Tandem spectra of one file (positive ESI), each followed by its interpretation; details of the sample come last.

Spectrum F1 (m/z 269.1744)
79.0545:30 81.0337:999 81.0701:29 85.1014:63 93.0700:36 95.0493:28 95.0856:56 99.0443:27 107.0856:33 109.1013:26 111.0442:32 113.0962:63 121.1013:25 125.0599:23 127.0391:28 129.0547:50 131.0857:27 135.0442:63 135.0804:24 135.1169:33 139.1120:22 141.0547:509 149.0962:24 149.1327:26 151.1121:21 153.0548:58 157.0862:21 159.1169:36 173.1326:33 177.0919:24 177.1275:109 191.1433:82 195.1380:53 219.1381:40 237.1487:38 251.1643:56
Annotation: Fragments with one fitting formula: 153.0548 C8H9O3+, 141.0547 C7H9O3+, 129.0547 C6H9O3+, 113.0962 C7H13O+, 95.0856 C7H11+, 85.1014 C6H13+, 81.0337 C5H5O+. Retention 7.8 min.

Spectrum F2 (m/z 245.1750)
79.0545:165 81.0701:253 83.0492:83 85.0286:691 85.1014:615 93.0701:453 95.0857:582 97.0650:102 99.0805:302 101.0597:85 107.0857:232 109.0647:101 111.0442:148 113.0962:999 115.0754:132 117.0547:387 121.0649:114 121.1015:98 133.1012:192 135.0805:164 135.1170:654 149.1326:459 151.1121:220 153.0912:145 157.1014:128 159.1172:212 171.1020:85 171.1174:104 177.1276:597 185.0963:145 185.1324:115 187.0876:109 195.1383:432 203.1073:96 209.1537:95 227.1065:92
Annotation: Fragments with one fitting formula: 171.1020 C9H15O3+, 117.0547 C5H9O3+, 115.0754 C6H11O2+, 113.0962 C7H13O+, 101.0597 C5H9O2+, 99.0805 C6H11O+, 97.0650 C6H9O+, 95.0857 C7H11+, 85.1014 C6H13+, 85.0286 C4H5O2+, 83.0492 C5H7O+, 81.0701 C6H9+. Retention 7.9 min.

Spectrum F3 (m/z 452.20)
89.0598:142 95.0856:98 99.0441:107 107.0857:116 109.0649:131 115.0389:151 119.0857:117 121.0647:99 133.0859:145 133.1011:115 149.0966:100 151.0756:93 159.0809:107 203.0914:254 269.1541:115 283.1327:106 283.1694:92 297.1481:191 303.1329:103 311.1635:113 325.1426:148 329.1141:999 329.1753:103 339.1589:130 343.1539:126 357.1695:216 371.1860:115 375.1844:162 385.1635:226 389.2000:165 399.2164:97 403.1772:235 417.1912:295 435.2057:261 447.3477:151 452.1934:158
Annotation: Fragments with one fitting formula: 151.0756 C9H11O2+, 149.0966 C10H13O+, 133.1011 C10H13+, 133.0859 C6H13O3+, 121.0647 C8H9O+, 119.0857 C9H11+, 115.0389 C5H7O3+, 109.0649 C7H9O+, 107.0857 C8H11+, 99.0441 C5H7O2+, 95.0856 C7H11+, 89.0598 C4H9O2+. Retention 7.9 min.

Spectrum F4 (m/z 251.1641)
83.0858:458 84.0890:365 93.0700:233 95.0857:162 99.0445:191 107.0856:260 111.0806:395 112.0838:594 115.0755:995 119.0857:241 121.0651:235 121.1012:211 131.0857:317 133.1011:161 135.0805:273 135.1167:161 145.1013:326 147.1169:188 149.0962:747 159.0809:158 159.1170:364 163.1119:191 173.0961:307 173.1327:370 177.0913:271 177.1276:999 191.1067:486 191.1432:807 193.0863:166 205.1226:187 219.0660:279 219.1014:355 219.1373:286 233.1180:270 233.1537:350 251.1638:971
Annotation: Fragments with one fitting formula: 173.1327 C13H17+, 163.1119 C11H15O+, 159.1170 C12H15+, 149.0962 C10H13O+, 147.1169 C11H15+, 145.1013 C11H13+, 135.1167 C10H15+, 135.0805 C9H11O+, 133.1011 C10H13+, 131.0857 C10H11+, 121.1012 C9H13+, 121.0651 C8H9O+, 119.0857 C9H11+, 115.0755 C6H11O2+, 111.0806 C7H11O+, 107.0856 C8H11+, 99.0445 C5H7O2+, 95.0857 C7H11+, 93.0700 C7H9+, 83.0858 C6H11+. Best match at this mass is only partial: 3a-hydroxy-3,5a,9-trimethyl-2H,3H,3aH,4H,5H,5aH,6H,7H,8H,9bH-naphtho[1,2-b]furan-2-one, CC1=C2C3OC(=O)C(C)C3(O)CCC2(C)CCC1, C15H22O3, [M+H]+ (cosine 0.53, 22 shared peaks). Retention 7.8 min.

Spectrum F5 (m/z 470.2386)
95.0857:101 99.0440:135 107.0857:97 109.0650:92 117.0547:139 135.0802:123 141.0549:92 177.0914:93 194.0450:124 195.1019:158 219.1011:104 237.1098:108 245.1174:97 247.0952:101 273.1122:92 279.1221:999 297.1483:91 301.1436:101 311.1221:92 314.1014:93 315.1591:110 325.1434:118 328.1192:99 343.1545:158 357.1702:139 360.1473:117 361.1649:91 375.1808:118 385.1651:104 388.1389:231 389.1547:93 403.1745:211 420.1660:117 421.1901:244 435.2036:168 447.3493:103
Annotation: Fragments with one fitting formula: 141.0549 C7H9O3+, 135.0802 C9H11O+, 117.0547 C5H9O3+, 109.0650 C7H9O+, 107.0857 C8H11+, 99.0440 C5H7O2+, 95.0857 C7H11+. Retention 7.8 min.

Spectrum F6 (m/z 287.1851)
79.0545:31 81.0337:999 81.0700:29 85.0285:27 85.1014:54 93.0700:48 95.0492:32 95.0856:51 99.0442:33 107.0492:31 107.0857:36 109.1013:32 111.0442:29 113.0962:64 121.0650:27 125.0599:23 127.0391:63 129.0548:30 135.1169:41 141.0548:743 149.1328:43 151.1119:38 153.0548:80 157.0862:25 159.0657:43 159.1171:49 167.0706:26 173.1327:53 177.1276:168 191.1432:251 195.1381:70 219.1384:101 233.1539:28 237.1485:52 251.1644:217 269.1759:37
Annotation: Fragments with one fitting formula: 141.0548 C7H9O3+, 127.0391 C6H7O3+, 113.0962 C7H13O+, 95.0856 C7H11+, 85.1014 C6H13+, 81.0337 C5H5O+. Retention 7.8 min.

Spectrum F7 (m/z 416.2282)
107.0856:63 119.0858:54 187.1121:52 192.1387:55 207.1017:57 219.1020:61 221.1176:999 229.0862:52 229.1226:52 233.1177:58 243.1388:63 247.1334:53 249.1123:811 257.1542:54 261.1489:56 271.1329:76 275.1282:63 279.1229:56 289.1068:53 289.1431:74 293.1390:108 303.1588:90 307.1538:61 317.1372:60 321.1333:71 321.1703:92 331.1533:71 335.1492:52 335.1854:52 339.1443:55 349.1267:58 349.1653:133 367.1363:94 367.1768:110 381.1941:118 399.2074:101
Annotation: Fragments with one fitting formula: 119.0858 C9H11+, 107.0856 C8H11+. Retention 7.8 min.

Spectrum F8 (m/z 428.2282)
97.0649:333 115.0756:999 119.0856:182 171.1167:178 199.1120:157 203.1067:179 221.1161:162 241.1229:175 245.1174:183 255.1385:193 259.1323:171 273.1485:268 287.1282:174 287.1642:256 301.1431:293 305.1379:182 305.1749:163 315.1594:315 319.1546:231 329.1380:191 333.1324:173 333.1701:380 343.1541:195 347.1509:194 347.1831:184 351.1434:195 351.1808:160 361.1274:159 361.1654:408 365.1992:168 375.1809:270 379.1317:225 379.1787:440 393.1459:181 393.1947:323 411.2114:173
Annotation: Fragments with one fitting formula: 171.1167 C13H15+, 119.0856 C9H11+, 115.0756 C6H11O2+, 97.0649 C6H9O+. Retention 7.8 min.

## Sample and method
Source given for the study: environmental samples
Instrument: Q Exactive
Preparation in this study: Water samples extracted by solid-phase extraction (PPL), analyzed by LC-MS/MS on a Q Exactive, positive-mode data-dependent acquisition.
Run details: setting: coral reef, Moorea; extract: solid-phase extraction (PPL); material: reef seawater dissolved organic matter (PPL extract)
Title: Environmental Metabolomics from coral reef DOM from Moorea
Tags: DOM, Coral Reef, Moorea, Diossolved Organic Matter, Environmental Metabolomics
